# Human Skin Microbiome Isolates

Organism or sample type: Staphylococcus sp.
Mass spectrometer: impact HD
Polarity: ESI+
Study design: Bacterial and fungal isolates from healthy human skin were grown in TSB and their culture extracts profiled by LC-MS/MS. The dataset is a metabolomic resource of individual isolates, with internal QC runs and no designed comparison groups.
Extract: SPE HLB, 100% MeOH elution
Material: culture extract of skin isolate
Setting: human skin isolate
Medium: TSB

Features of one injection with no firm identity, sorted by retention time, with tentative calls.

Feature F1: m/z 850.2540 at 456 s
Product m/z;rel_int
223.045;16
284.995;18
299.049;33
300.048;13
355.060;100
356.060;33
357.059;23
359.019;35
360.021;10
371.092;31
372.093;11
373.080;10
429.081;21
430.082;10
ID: Tentative composition C42H44NO18+. Another ion of the same compound would help confirm this.
Peaks: 223.045: C7H11O8+; 300.048: C12H12O9+•; 356.060: C14H14NO10+; 371.092: C23H15O5+; 373.080: C18H15NO8+•; 429.081: C21H17O10+

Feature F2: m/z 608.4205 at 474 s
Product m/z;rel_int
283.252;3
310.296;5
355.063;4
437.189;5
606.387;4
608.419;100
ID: Tentative composition C31H64NO6P2+. This scan alone may not settle the call.

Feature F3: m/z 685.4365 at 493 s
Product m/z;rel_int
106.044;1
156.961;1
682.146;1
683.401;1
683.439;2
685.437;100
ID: The ion is C42H63NaO4P+. Another ion of the same compound would help confirm this.

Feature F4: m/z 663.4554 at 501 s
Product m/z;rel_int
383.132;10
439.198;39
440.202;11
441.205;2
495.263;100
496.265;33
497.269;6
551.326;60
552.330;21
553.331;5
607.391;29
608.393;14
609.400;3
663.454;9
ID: The ion is C42H64O4P+. This scan alone may not settle the call.

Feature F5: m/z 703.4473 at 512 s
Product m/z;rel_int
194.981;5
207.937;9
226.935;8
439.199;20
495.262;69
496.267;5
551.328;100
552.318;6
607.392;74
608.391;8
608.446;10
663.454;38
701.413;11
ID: Tentative composition C42H65NaO5P+.
Peaks: 194.981: C6H5NaO4P+; 439.199: C24H33NaO4P+; 495.262: C28H41NaO4P+; 551.328: C34H48O4P+ (loss of C8H17NaO); 607.392: C38H56O4P+ (loss of C4H9NaO)

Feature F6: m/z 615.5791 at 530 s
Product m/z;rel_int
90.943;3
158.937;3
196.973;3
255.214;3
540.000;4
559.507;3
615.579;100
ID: Tentative composition C38H76N2NaO2+. This scan alone may not settle the call.

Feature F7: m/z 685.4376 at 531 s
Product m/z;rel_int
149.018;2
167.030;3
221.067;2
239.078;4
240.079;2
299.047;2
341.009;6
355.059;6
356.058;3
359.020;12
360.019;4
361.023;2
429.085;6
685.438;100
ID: Tentative composition C42H63NaO4P+. Another ion of the same compound would help confirm this.

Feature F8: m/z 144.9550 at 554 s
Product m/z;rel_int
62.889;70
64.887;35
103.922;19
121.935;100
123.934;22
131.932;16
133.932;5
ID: Reads as inorganic or metal-containing ion.
